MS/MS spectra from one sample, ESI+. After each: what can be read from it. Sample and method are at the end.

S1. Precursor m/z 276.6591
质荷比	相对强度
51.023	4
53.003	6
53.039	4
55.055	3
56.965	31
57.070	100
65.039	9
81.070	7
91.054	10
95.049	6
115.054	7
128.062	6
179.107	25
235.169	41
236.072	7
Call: Fragments with one fitting formula: 65.039 C5H5+, 57.070 C4H9+. Retention time: 617 s.

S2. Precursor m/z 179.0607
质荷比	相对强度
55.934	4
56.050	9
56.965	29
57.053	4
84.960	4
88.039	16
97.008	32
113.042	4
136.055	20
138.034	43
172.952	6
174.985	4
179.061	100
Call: Mass differences fit HNCO to 136.055. Fragments with one fitting formula: 88.039 C3H6NO2+, 56.050 C3H6N+. Retention time: 86 s.

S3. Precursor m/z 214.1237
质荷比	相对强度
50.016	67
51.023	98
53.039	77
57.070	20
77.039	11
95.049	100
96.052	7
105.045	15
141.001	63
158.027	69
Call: Fragments with one fitting formula: 95.049 C6H7O+, 77.039 C6H5+, 53.039 C4H5+, 51.023 C4H3+. Retention time: 305 s.

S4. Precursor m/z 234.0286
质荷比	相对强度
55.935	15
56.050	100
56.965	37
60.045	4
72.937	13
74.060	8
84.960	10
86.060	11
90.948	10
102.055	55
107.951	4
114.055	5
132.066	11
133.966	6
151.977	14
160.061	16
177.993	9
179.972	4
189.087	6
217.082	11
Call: Fragments with one fitting formula: 102.055 C4H8NO2+, 86.060 C4H8NO+, 74.060 C3H8NO+, 56.050 C3H6N+. Retention time: 88 s.

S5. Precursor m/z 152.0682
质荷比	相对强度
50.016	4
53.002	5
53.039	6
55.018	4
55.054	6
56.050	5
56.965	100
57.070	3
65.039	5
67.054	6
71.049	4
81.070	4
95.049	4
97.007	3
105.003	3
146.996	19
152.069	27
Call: Best ion formula, uncertain: C6H11NNaO2+. Another ion of the same compound would help confirm this. Much of the strong signal is not assigned to this ion. Retention time: 99 s.

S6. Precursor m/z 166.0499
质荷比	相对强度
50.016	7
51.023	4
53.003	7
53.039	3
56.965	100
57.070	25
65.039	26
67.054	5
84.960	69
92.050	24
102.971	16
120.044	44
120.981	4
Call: Best ion formula, uncertain: C8H8NO3+. This spectrum alone may not be enough to confirm it. Much of the strong signal is not assigned to this ion. Retention time: 173 s.

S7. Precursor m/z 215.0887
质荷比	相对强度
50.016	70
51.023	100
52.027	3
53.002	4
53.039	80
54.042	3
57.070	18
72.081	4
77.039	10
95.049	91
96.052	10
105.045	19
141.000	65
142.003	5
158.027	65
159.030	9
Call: Fragments with one fitting formula: 105.045 C6H5N2+, 77.039 C6H5+, 57.070 C4H9+, 53.039 C4H5+, 51.023 C4H3+. Candidate ion formulas, none certain: C6H11N6O3+, score 0.23; C8H16NaO5+, score 0.09. Retention time: 774 s.

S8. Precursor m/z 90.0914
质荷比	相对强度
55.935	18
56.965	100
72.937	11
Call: Best ion formula, uncertain: C4H12NO+. Another ion of the same compound would help confirm this. Much of the strong signal is not assigned to this ion. Retention time: 406 s.

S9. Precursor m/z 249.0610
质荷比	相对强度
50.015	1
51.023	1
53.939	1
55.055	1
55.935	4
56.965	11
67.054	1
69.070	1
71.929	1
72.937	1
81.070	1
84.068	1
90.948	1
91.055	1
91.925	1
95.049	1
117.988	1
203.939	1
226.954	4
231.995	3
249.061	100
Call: Fragments with one fitting formula: 55.055 C4H7+, 51.023 C4H3+. Retention time: 271 s.

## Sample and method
Organism: Homo sapiens
MS platform: Q Exactive
Clinical group: first episode psychosis
Material: plasma
Title: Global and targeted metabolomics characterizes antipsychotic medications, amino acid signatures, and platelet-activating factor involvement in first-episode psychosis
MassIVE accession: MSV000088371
